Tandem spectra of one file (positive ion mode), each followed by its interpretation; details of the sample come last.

{"spectrum": 1, "selected_ion_mz": 782.5661, "ions": [[184.073,100.0,"C5H15NO4P+"],[184.109,2.8],[185.076,5.5],[782.565,21.5,"C44H81NO8P+ precursor"]]}
C44H81NO8P+; most likely C44H80NO8P as [M+H]+. No structure assigned. Likely class: Glycerophospholipids. Eluted at 4.0 min. Collision energy 20.

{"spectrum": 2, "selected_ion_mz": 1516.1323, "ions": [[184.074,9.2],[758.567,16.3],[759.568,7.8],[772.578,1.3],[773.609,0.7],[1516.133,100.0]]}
Ion formula C84H161N2O16P2+; adduct and structure open. Another ion of the same compound would help confirm this. Eluted at 4.2 min. Collision energy 20.

{"spectrum": 3, "selected_ion_mz": 780.5531, "ions": [[184.072,100.0,"C5H15NO4P+"],[185.076,6.0],[780.551,20.9,"C44H79NO8P+ precursor"]]}
C44H79NO8P+; most likely C44H78NO8P as [M+H]+. No structure assigned. Likely class: Glycerophospholipids. A better scan would help confirm this. Eluted at 3.8 min. Collision energy 20.

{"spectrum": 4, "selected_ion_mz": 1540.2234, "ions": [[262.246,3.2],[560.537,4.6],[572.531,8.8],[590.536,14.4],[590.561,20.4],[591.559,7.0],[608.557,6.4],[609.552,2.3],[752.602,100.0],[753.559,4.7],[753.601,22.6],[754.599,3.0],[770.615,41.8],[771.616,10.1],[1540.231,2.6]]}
Ion formula C88H167N2O18+; adduct and structure open. Another ion of the same compound would help confirm this. Much of the strong signal is not assigned to this ion. Eluted at 4.6 min. Collision energy 20.

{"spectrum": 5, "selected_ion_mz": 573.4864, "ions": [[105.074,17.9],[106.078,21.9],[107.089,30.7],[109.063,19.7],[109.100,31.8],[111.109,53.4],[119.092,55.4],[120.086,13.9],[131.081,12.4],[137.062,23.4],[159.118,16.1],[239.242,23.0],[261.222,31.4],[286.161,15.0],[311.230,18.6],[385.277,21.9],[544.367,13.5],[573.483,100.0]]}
Tentative composition C37H65O4+. Eluted at 3.6 min. Collision energy 20.

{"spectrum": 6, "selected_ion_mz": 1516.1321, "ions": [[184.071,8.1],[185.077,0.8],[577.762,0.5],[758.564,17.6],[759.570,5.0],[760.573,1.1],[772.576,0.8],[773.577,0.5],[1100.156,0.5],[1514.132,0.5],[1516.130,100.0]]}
Ion formula C84H161N2O16P2+; adduct and structure open. Another ion of the same compound would help confirm this. Eluted at 4.2 min. Collision energy 20.

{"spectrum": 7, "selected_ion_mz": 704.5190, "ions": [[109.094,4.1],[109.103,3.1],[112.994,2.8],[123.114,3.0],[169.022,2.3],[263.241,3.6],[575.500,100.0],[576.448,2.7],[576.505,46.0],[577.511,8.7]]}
Tentatively CCCCCC=CCC=CCCCCCCCC(=O)OC(COC(=O)CCCCCCCCCCCCCCC)COP(=O)(O)OC or a related isomer (C38H71O8P, [M+NH4]+). Likely class: Glycerophospholipids. Eluted at 4.0 min. Collision energy 20.
Candidates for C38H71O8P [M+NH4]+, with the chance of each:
- CCCCCC=CCC=CCCCCCCCC(=O)OC(COC(=O)CCCCCCCCCCCCCCC)COP(=O)(O)OC: 51%
- CCCCCC=CCC=CCCCCCCCC(=O)OCC(COP(=O)(O)OC)OC(=O)CCCCCCCCCCCCCCC (in silico): 5%
- CCCCCCC=CCC=CCCCCCCCC(=O)OC(COC(=O)CCCCCCCCCCCCCC)COP(=O)(O)OC: 3%
- not listed: 41%

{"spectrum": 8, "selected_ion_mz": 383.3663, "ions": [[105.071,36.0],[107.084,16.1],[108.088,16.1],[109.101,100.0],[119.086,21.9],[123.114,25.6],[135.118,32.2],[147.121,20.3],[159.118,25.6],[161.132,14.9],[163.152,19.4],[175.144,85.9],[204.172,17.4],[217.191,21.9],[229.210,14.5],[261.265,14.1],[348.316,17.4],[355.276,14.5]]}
Tentative composition C28H47+. Much of the strong signal is not assigned to this ion. Eluted at 3.3 min. Collision energy 20.

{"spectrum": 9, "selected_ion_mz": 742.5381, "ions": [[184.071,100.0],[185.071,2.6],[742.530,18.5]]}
Tentative composition C41H77NO8P+. A better scan would help confirm this. Eluted at 3.8 min. Collision energy 20.

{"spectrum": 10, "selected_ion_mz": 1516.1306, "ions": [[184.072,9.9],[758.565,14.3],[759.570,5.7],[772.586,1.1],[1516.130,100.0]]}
Ion formula C84H161N2O16P2+; adduct and structure open. Another ion of the same compound would help confirm this. Eluted at 4.2 min. Collision energy 20.

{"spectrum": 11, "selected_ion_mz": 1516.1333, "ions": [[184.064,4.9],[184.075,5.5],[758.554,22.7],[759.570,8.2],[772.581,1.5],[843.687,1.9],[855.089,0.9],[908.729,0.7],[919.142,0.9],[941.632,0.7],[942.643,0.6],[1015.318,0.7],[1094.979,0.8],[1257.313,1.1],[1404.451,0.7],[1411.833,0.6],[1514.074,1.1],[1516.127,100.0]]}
Ion formula C84H161N2O16P2+; adduct and structure open. Another ion of the same compound would help confirm this. Eluted at 4.3 min. Collision energy 20.

{"spectrum": 12, "selected_ion_mz": 740.5209, "ions": [[149.135,2.7],[177.049,3.0],[306.278,100.0,"C20H36NO+"],[307.280,27.8],[308.283,2.8],[337.271,45.9,"C21H37O3+"],[338.274,15.2],[339.296,2.6],[678.500,5.4],[725.516,2.3]]}
[M+H]+ of C41H74NO8P; probably LNAPE 18:2/N-18:2, CCCCCC=CCC=CCCCCCCCC(=O)NCCOP(=O)(O)OCC(O)COC(=O)CCCCCCCC=CCC=CCCCCC or a near isomer. Likely class: Glycerophospholipids. Eluted at 3.5 min. Collision energy 20.
Candidates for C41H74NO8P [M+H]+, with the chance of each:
- LNAPE 18:2/N-18:2, CCCCCC=CCC=CCCCCCCCC(=O)NCCOP(=O)(O)OCC(O)COC(=O)CCCCCCCC=CCC=CCCCCC: 73%
- not listed: 27%

{"spectrum": 13, "selected_ion_mz": 575.5034, "ions": [[105.067,5.1],[107.083,3.3],[109.101,24.8,"C8H13+"],[111.117,3.1,"C8H15+"],[119.083,3.3],[121.102,4.8,"C9H13+"],[123.112,2.6],[123.118,5.6,"C9H15+"],[135.119,3.9],[137.131,5.4,"C10H17+"],[151.143,4.4],[161.132,3.0,"C12H17+"],[221.205,2.3],[239.244,4.7],[240.237,2.1],[264.208,2.1],[314.280,2.2],[575.503,100.0,"C37H67O4+ precursor"]]}
Tentative composition C37H67O4+. A better scan would help confirm this. Eluted at 3.7 min. Collision energy 20.
Candidates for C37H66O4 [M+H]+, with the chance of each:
- Montecristin, CCCCCCCCCCCCC=CCCC=CCCC(O)C(O)CCCCCCCCCCC1=CC(C)OC1=O: 10%
- not listed: 90%

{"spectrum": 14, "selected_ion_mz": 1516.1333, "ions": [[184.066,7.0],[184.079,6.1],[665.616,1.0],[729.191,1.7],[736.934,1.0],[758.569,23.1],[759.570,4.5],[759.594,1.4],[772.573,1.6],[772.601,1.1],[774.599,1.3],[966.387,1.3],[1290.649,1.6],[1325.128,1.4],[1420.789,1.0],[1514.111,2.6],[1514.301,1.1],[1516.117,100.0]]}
Ion formula C84H161N2O16P2+; adduct and structure open. Another ion of the same compound would help confirm this. Eluted at 4.3 min. Collision energy 20.

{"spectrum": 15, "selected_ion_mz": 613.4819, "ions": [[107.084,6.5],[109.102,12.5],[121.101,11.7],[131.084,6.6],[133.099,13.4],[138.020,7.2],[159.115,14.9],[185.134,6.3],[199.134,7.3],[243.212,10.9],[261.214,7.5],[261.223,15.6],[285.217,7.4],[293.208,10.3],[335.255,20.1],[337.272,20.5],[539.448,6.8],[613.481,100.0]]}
C39H65O5+; most likely C39H64O5 as [M+H]+. No structure assigned. Eluted at 3.8 min. Collision energy 20.

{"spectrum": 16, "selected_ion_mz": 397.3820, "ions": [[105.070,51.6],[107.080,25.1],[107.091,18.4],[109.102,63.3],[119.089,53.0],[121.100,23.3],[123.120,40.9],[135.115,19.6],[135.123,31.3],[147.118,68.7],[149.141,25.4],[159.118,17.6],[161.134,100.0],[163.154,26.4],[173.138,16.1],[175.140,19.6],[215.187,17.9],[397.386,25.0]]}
Tentative composition C29H49+. May be an in-source fragment. Much of the strong signal is not assigned to this ion. Eluted at 3.4 min. Collision energy 20.

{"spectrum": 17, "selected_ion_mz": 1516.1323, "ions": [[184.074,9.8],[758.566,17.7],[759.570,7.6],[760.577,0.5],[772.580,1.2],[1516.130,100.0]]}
Ion formula C84H161N2O16P2+; adduct and structure open. Another ion of the same compound would help confirm this. Eluted at 4.2 min. Collision energy 20.

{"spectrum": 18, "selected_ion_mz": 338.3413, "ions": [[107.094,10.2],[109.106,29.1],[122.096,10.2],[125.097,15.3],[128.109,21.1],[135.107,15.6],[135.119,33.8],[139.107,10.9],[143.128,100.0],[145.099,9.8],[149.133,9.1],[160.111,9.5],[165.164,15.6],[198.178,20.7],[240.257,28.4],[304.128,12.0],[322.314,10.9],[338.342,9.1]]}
Ion formula C22H44NO+; adduct and structure open. A better scan would help confirm this. Much of the strong signal is not assigned to this ion. Eluted at 3.4 min. Collision energy 20.

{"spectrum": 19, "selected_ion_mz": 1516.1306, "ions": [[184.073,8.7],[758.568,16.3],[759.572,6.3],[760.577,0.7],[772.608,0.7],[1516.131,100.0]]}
Ion formula C84H161N2O16P2+; adduct and structure open. Another ion of the same compound would help confirm this. Eluted at 4.2 min. Collision energy 20.

{"spectrum": 20, "selected_ion_mz": 835.5328, "ions": [[239.234,2.2],[575.502,100.0,"C37H67O4+"],[576.507,45.4],[577.516,7.3]]}
Tentatively the lipid PI 34:2 (C43H79O13P, [M+H]+). Eluted at 3.7 min. Collision energy 20.

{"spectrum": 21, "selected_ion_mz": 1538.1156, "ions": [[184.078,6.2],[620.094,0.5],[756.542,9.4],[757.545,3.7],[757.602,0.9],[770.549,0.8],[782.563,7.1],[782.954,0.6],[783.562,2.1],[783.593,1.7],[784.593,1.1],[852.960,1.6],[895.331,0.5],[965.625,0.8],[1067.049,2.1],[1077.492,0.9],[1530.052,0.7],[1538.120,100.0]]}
Ion formula C84H160N2NaO16P2+; adduct and structure open. Another ion of the same compound would help confirm this. Eluted at 4.0 min. Collision energy 20.

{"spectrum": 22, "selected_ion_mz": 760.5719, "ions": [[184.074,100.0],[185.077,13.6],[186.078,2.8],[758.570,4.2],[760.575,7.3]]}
Probably PC 34:2, C42H80NO8P, as [M+H]+. The selected precursor is its M+2 isotope peak. Eluted at 4.2 min. Collision energy 20.

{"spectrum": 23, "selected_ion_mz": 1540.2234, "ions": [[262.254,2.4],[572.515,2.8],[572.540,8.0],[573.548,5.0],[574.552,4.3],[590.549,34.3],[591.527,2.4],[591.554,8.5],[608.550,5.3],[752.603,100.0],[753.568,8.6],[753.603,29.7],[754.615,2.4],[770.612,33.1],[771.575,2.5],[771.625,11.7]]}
Ion formula C88H167N2O18+; adduct and structure open. Another ion of the same compound would help confirm this. Much of the strong signal is not assigned to this ion. Eluted at 4.6 min. Collision energy 20.

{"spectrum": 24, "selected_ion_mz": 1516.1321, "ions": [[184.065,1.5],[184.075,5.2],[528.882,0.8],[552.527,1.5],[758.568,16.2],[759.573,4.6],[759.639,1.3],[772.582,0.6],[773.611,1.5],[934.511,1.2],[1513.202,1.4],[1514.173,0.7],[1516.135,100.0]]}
Ion formula C84H161N2O16P2+; adduct and structure open. Another ion of the same compound would help confirm this. Eluted at 4.2 min. Collision energy 20.

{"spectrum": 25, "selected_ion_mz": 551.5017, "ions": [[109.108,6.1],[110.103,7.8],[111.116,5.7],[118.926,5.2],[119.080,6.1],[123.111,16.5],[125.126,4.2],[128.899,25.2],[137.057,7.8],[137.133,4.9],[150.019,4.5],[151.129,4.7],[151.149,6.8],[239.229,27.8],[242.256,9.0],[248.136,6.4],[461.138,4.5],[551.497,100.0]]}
Low-mass fragments fit 151.149 C11H19+, 137.133 C10H17+, 111.116 C8H15+. Eluted at 4.0 min. Collision energy 20.

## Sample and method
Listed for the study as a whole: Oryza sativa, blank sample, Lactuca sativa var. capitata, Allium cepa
MS platform: Waters Xevo G2 Q-Tof
Sample metadata: organism: Zingiber officinale; tissue: rhizome
Title: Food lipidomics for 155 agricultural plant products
